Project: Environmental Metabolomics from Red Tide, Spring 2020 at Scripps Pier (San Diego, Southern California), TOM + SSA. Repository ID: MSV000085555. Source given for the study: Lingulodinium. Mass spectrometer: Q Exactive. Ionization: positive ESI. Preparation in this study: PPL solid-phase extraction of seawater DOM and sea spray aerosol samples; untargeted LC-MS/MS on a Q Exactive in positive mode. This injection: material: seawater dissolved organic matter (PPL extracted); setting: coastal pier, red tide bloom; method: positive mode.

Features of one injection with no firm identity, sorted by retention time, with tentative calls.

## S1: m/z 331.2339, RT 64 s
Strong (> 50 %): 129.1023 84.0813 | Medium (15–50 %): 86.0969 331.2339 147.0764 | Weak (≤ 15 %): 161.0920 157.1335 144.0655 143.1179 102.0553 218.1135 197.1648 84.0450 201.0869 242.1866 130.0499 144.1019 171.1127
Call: [M+H]+ of C15H30N4O4; a weak lead is Lys-Ala-Leu, CC(C)CC(NC(=O)C(C)NC(=O)C(N)CCCCN)C(=O)O or something close to it. Likely class: Polypeptides.
Structure candidates for C15H30N4O4 [M+H]+, most likely first: Lys-Ala-Ile, CCC(C)C(NC(=O)C(C)NC(=O)C(N)CCCCN)C(=O)O (0.30); Lys-Ala-Leu, CC(C)CC(NC(=O)C(C)NC(=O)C(N)CCCCN)C(=O)O (0.12); Lys-Ile-Ala, CCC(C)C(NC(=O)C(N)CCCCN)C(=O)NC(C)C(=O)O (0.05); not listed (0.53)
Fragment ions: m/z 331.2339 precursor; m/z 242.1866 C12H24N3O2+ (loss of C3H7NO2); m/z 218.1135 C8H16N3O4+; m/z 201.0869 C8H13N2O4+; m/z 197.1648 C11H21N2O+; m/z 171.1127 C8H15N2O2+; m/z 161.0920 C6H13N2O3+; m/z 157.1335 C8H17N2O+; m/z 147.0764 C5H11N2O3+; m/z 144.1019 C7H14NO2+; m/z 144.0655 C6H10NO3+; m/z 143.1179 C7H15N2O+; m/z 130.0499 C5H8NO3+; m/z 129.1023 C6H13N2O+; m/z 102.0553 C4H8NO2+; m/z 86.0969 C5H12N+; m/z 84.0813 C5H10N+; m/z 84.0450 C4H6NO+

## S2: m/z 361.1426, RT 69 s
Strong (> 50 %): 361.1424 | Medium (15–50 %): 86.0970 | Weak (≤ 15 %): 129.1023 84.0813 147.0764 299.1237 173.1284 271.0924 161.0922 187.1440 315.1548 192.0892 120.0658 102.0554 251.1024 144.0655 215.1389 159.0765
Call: Ranked ion formulas (unconfirmed): C15H25N2O6S+ 0.62. The first would be C15H24N2O6S as [M+H]+. If C15H25N2O6S+: main product ions: 315.1548 C14H23N2O6+, 299.1237 C13H19N2O6+, 271.0924 C11H15N2O6+, 251.1024 C12H15N2O4+, 215.1389 C10H19N2O3+, 187.1440 C9H19N2O2+, 173.1284 C8H17N2O2+, 161.0922 C6H13N2O3+, 159.0765 C6H11N2O3+, 147.0764 C5H11N2O3+, 144.0655 C6H10NO3+, 129.1023 C6H13N2O+, 102.0554 C4H8NO2+, 86.0970 C5H12N+, 84.0813 C5H10N+. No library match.

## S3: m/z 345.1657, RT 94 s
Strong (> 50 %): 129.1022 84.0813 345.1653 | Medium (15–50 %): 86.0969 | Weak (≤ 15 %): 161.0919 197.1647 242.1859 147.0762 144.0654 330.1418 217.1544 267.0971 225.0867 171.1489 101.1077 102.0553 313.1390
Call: Ranked ion formulas (unconfirmed): C15H25N2O7+ 0.69. The first would be C15H24N2O7 as [M+H]+. If C15H25N2O7+: fragments: 267.0971 C12H15N2O5+, 217.1544 C10H21N2O3+, 197.1647 C11H21N2O+, 161.0919 C6H13N2O3+, 147.0762 C5H11N2O3+, 144.0654 C6H10NO3+, 129.1022 C6H13N2O+, 86.0969 C5H12N+, 84.0813 C5H10N+. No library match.

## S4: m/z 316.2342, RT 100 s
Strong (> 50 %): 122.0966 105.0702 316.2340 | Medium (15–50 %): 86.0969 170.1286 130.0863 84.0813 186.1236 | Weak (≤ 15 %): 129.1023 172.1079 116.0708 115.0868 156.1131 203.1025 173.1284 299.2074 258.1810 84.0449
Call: Tentative composition C14H30N5O3+.
Fragment ions: m/z 316.2340 precursor; m/z 299.2074 C14H27N4O3+ (loss of NH3); m/z 258.1810 C12H24N3O3+ (loss of C2H6N2); m/z 186.1236 C8H16N3O2+; m/z 173.1284 C8H17N2O2+; m/z 172.1079 C7H14N3O2+; m/z 170.1286 C8H16N3O+; m/z 156.1131 C7H14N3O+; m/z 130.0863 C6H12NO2+; m/z 129.1023 C6H13N2O+; m/z 122.0966 C8H12N+; m/z 116.0708 C5H10NO2+; m/z 115.0868 C5H11N2O+; m/z 105.0702 C8H9+; m/z 86.0969 C5H12N+; m/z 84.0813 C5H10N+; m/z 84.0449 C4H6NO+

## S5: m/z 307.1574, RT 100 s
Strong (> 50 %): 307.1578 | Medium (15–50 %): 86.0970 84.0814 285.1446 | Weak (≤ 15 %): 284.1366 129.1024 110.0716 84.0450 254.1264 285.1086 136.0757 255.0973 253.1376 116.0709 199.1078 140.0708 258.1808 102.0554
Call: Fragments with one fitting formula: 136.0757 C8H10NO+, 129.1024 C6H13N2O+, 110.0716 C5H8N3+, 102.0554 C4H8NO2+, 86.0970 C5H12N+, 84.0814 C5H10N+, 84.0450 C4H6NO+. Often a marker: 136.0757 (tyrosine immonium), 110.0716 (histidine immonium), 86.0970 (leucine or isoleucine immonium); isomers are possible. No formula scored well. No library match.

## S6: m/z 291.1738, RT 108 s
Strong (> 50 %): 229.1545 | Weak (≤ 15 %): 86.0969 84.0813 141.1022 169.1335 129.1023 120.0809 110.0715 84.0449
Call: Ranked ion formulas (unconfirmed): C13H27N2O3S+ 0.90. The first would be C13H26N2O3S as [M+H]+. If C13H27N2O3S+: peaks explained: 229.1545 C11H21N2O3+, 169.1335 C9H17N2O+, 141.1022 C7H13N2O+, 129.1023 C6H13N2O+, 86.0969 C5H12N+, 84.0813 C5H10N+. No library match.

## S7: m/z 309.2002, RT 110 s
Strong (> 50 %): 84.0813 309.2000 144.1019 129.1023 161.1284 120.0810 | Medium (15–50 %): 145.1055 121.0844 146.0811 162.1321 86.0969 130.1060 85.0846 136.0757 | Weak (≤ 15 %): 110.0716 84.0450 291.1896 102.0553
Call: Ion C16H26N3O3+, likely [M+H]+ of C16H25N3O3; structure open. Likely class: Carboxylic acids and derivatives. What was isolated is the M+1 isotope of that ion.

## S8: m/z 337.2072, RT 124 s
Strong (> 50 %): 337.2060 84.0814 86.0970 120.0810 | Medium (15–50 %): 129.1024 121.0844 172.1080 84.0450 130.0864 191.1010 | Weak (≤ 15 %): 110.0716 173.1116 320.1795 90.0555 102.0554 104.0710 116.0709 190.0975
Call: Tentative composition C16H26N5O3+. What was isolated is the M+1 isotope of that ion.

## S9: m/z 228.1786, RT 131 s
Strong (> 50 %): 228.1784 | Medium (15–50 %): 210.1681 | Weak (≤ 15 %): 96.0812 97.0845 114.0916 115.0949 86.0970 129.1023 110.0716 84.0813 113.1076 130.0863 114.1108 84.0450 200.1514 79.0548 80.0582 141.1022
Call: Composition C12H23N2O2+; not identified further. What was isolated is the M+1 isotope of that ion.

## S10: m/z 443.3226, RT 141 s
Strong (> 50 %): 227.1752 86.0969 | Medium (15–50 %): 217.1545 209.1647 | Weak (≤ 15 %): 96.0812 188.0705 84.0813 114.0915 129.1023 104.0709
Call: Ion C22H43N4O5+, likely [M+H]+ of C22H42N4O5; structure open.
Fragment ions: m/z 227.1752 C12H23N2O2+; m/z 217.1545 C10H21N2O3+; m/z 209.1647 C12H21N2O+; m/z 188.0705 C11H10NO2+; m/z 96.0812 C6H10N+; m/z 86.0969 C5H12N+; m/z 84.0813 C5H10N+

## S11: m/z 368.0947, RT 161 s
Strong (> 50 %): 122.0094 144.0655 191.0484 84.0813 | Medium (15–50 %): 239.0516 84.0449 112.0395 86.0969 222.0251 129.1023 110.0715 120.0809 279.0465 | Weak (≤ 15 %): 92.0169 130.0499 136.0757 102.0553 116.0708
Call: Ion C12H22N3O6S2+, likely [M+H]+ of C12H21N3O6S2; structure open.
Fragment ions: m/z 279.0465 C9H15N2O4S2+ (loss of C3H7NO2); m/z 239.0516 C7H15N2O3S2+; m/z 222.0251 C7H12NO3S2+; m/z 191.0484 C6H11N2O3S+; m/z 144.0655 C6H10NO3+; m/z 136.0757 C8H10NO+; m/z 130.0499 C5H8NO3+; m/z 129.1023 C6H13N2O+; m/z 116.0708 C5H10NO2+; m/z 112.0395 C5H6NO2+; m/z 110.0715 C5H8N3+; m/z 102.0553 C4H8NO2+; m/z 92.0169 C2H6NOS+; m/z 86.0969 C5H12N+; m/z 84.0813 C5H10N+; m/z 84.0449 C4H6NO+

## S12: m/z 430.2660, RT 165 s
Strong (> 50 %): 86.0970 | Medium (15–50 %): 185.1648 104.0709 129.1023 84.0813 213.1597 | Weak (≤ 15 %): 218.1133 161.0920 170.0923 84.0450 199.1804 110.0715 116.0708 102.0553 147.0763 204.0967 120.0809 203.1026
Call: Ion C19H36N5O6+, likely [M+H]+ of C19H35N5O6; structure open.
Fragment ions: m/z 218.1133 C8H16N3O4+; m/z 213.1597 C11H21N2O2+; m/z 203.1026 C8H15N2O4+; m/z 199.1804 C11H23N2O+; m/z 185.1648 C10H21N2O+; m/z 170.0923 C7H12N3O2+; m/z 161.0920 C6H13N2O3+; m/z 147.0763 C5H11N2O3+; m/z 129.1023 C6H13N2O+; m/z 116.0708 C5H10NO2+; m/z 110.0715 C5H8N3+; m/z 104.0709 C4H10NO2+; m/z 102.0553 C4H8NO2+; m/z 86.0970 C5H12N+; m/z 84.0813 C5H10N+; m/z 84.0450 C4H6NO+

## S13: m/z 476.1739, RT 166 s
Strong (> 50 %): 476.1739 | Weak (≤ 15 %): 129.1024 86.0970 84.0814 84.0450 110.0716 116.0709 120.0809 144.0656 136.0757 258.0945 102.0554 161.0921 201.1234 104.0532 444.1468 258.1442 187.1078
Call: Ion C18H31NNaO12+, likely [M+Na]+ of C18H31NO12; structure open. Likely class: Organooxygen compounds. Another ion of the same compound would help confirm this.
Fragment ions: m/z 476.1739 precursor; m/z 444.1468 C17H27NNaO11+ (loss of CH4O); m/z 258.0945 C9H17NNaO6+; m/z 144.0656 C6H10NO3+; m/z 136.0757 C8H10NO+; m/z 116.0709 C5H10NO2+; m/z 102.0554 C4H8NO2+; m/z 86.0970 C5H12N+; m/z 84.0814 C5H10N+; m/z 84.0450 C4H6NO+

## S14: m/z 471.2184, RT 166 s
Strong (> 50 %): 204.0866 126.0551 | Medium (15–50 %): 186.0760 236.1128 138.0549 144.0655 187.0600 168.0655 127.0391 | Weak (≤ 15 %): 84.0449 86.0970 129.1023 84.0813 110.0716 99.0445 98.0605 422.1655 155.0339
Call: Tentative composition C18H35N2O12+.
Fragment ions: m/z 422.1655 C17H28NO11+ (loss of CH7NO); m/z 236.1128 C9H18NO6+; m/z 204.0866 C8H14NO5+; m/z 187.0600 C8H11O5+; m/z 186.0760 C8H12NO4+; m/z 168.0655 C8H10NO3+; m/z 155.0339 C7H7O4+; m/z 144.0655 C6H10NO3+; m/z 138.0549 C7H8NO2+; m/z 129.1023 C6H13N2O+; m/z 127.0391 C6H7O3+; m/z 126.0551 C6H8NO2+; m/z 99.0445 C5H7O2+; m/z 98.0605 C5H8NO+; m/z 86.0970 C5H12N+; m/z 84.0813 C5H10N+; m/z 84.0449 C4H6NO+

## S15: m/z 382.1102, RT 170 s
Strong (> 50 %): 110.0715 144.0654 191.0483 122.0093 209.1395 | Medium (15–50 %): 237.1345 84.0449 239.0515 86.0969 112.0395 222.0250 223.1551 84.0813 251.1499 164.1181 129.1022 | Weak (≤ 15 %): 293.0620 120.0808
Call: Tentative composition C13H24N3O6S2+.
Fragment ions: m/z 293.0620 C10H17N2O4S2+ (loss of C3H7NO2); m/z 251.1499 C11H23O6+; m/z 239.0515 C7H15N2O3S2+; m/z 237.1345 C10H21O6+; m/z 223.1551 C10H23O5+; m/z 222.0250 C7H12NO3S2+; m/z 209.1395 C9H21O5+; m/z 191.0483 C6H11N2O3S+; m/z 164.1181 C9H14N3+; m/z 144.0654 C6H10NO3+; m/z 129.1022 C6H13N2O+; m/z 112.0395 C5H6NO2+; m/z 110.0715 C5H8N3+; m/z 86.0969 C5H12N+; m/z 84.0813 C5H10N+; m/z 84.0449 C4H6NO+

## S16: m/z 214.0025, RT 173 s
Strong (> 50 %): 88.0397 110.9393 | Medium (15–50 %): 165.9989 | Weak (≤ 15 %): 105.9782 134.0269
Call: Mass differences fit CH4S to 165.9989. Fragments with one fitting formula: 88.0397 C3H6NO2+. Ranked ion formulas (unconfirmed): C4H10NO5P2+ 0.16. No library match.

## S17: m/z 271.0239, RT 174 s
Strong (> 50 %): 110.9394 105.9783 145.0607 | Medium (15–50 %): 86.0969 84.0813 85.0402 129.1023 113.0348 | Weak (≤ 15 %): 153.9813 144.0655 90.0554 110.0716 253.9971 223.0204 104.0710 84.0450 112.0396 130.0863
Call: Ion C7H15N2O3S3+, likely [M+H]+ of C7H14N2O3S3; structure open. Likely class: Carboxylic acids and derivatives.
Structure candidates for C7H14N2O3S3 [M+H]+, most likely first: COC(=O)CNC(=O)C(N)CSSSC (in silico) (0.08); CSSSCC(N)C(=O)NC(C)C(=O)O (in silico) (0.04); not listed (0.88)
Fragment ions: m/z 253.9971 C7H12NO3S3+ (loss of NH3); m/z 223.0204 C6H11N2O3S2+ (loss of CH4S); m/z 153.9813 C3H8NS3+; m/z 145.0607 C5H9N2O3+; m/z 144.0655 C6H10NO3+; m/z 129.1023 C6H13N2O+; m/z 113.0348 C4H5N2O2+; m/z 112.0396 C5H6NO2+; m/z 105.9783 C2H4NS2+; m/z 104.0710 C4H10NO2+; m/z 90.0554 C3H8NO2+; m/z 86.0969 C5H12N+; m/z 85.0402 C3H5N2O+; m/z 84.0813 C5H10N+; m/z 84.0450 C4H6NO+

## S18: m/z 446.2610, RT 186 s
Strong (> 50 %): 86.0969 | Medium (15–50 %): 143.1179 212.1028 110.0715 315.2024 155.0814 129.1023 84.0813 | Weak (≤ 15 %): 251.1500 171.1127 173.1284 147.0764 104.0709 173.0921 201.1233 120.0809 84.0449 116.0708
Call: Tentative composition C19H36N5O7+. This spectrum alone may not be enough to confirm it.
Fragment ions: m/z 315.2024 C14H27N4O4+; m/z 212.1028 C9H14N3O3+; m/z 201.1233 C9H17N2O3+; m/z 173.1284 C8H17N2O2+; m/z 173.0921 C7H13N2O3+; m/z 171.1127 C8H15N2O2+; m/z 155.0814 C7H11N2O2+; m/z 147.0764 C5H11N2O3+; m/z 143.1179 C7H15N2O+; m/z 129.1023 C6H13N2O+; m/z 116.0708 C5H10NO2+; m/z 110.0715 C5H8N3+; m/z 104.0709 C4H10NO2+; m/z 86.0969 C5H12N+; m/z 84.0813 C5H10N+; m/z 84.0449 C4H6NO+

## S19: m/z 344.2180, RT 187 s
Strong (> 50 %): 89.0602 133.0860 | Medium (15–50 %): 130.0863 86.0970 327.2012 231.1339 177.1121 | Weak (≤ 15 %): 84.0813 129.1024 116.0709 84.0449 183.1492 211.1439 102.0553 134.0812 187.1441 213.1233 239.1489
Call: Ion C16H30N3O5+, likely [M+H]+ of C16H29N3O5; structure open. This scan alone may not settle the call.
Fragment ions: m/z 231.1339 C10H19N2O4+; m/z 211.1439 C11H19N2O2+; m/z 187.1441 C9H19N2O2+; m/z 183.1492 C10H19N2O+; m/z 177.1121 C8H17O4+; m/z 134.0812 C5H12NO3+; m/z 133.0860 C6H13O3+; m/z 130.0863 C6H12NO2+; m/z 129.1024 C6H13N2O+; m/z 116.0709 C5H10NO2+; m/z 102.0553 C4H8NO2+; m/z 89.0602 C4H9O2+; m/z 86.0970 C5H12N+; m/z 84.0813 C5H10N+; m/z 84.0449 C4H6NO+

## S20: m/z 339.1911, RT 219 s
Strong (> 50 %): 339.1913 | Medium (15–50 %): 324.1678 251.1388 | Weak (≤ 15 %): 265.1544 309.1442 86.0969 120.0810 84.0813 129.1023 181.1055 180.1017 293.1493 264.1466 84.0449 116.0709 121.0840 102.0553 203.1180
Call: Tentative composition C17H27N2O5+.
Fragment ions: m/z 339.1913 precursor; m/z 324.1678 C16H24N2O5+•; m/z 309.1442 C15H21N2O5+ (loss of C2H6); m/z 293.1493 C15H21N2O4+ (loss of C2H6O); m/z 265.1544 C14H21N2O3+ (loss of C3H6O2); m/z 251.1388 C13H19N2O3+ (loss of C4H8O2); m/z 180.1017 C10H14NO2+; m/z 129.1023 C6H13N2O+; m/z 116.0709 C5H10NO2+; m/z 86.0969 C5H12N+; m/z 84.0813 C5H10N+; m/z 84.0449 C4H6NO+

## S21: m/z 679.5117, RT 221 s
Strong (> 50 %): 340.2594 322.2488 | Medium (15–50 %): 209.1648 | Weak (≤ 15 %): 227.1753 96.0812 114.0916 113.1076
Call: Tentative composition C36H67N6O6+.
Fragment ions: m/z 340.2594 C18H34N3O3+; m/z 322.2488 C18H32N3O2+; m/z 227.1753 C12H23N2O2+; m/z 209.1648 C12H21N2O+; m/z 114.0916 C6H12NO+; m/z 96.0812 C6H10N+

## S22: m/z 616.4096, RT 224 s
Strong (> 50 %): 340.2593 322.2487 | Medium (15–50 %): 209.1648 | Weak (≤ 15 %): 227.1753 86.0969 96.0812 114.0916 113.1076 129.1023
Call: Fragments with one fitting formula: 114.0916 C6H12NO+, 96.0812 C6H10N+, 86.0969 C5H12N+. No formula scored well. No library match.

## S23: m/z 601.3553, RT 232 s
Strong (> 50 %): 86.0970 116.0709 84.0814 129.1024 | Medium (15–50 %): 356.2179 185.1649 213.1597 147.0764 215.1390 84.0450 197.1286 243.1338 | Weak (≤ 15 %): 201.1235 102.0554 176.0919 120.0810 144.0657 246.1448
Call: Ion C27H49N6O9+, likely [M+H]+ of C27H48N6O9; structure open. This scan alone may not settle the call.
Fragment ions: m/z 356.2179 C17H30N3O5+; m/z 246.1448 C10H20N3O4+; m/z 243.1338 C11H19N2O4+; m/z 215.1390 C10H19N2O3+; m/z 213.1597 C11H21N2O2+; m/z 201.1235 C9H17N2O3+; m/z 197.1286 C10H17N2O2+; m/z 185.1649 C10H21N2O+; m/z 176.0919 C7H14NO4+; m/z 147.0764 C5H11N2O3+; m/z 144.0657 C6H10NO3+; m/z 129.1024 C6H13N2O+; m/z 116.0709 C5H10NO2+; m/z 102.0554 C4H8NO2+; m/z 86.0970 C5H12N+; m/z 84.0814 C5H10N+; m/z 84.0450 C4H6NO+

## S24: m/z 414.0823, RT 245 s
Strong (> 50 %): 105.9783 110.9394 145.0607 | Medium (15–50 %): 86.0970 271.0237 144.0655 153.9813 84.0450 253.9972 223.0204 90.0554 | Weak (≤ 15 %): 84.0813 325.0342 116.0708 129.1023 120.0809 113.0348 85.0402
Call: Ion C13H24N3O6S3+, likely [M+H]+ of C13H23N3O6S3; structure open.
Structure candidates for C13H23N3O6S3 [M+H]+, most likely first: COC(=O)CNC(=O)C(CSSSC)NC(=O)CCC(N)C(=O)OC (in silico) (0.14); not listed (0.86)
Fragment ions: m/z 325.0342 C10H17N2O4S3+ (loss of C3H7NO2); m/z 271.0237 C7H15N2O3S3+; m/z 253.9972 C7H12NO3S3+; m/z 223.0204 C6H11N2O3S2+; m/z 153.9813 C2H4NO5S+; m/z 145.0607 C5H9N2O3+; m/z 144.0655 C6H10NO3+; m/z 129.1023 C6H13N2O+; m/z 116.0708 C5H10NO2+; m/z 113.0348 C4H5N2O2+; m/z 105.9783 C2H4NS2+; m/z 90.0554 C3H8NO2+; m/z 86.0970 C5H12N+; m/z 85.0402 C3H5N2O+; m/z 84.0813 C5H10N+; m/z 84.0450 C4H6NO+

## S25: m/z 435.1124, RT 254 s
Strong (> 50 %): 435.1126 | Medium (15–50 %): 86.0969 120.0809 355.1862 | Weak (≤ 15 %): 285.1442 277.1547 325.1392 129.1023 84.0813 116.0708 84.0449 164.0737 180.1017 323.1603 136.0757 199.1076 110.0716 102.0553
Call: Fragments with one fitting formula: 136.0757 C8H10NO+, 129.1023 C6H13N2O+, 116.0708 C5H10NO2+, 110.0716 C5H8N3+, 102.0553 C4H8NO2+, 86.0969 C5H12N+, 84.0813 C5H10N+, 84.0449 C4H6NO+. Often a marker: 86.0969 (leucine or isoleucine immonium), 84.0813 (lysine or pipecolate immonium), 84.0449 (glutamate or glutamine fragment); isomers are possible. No formula scored well. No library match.
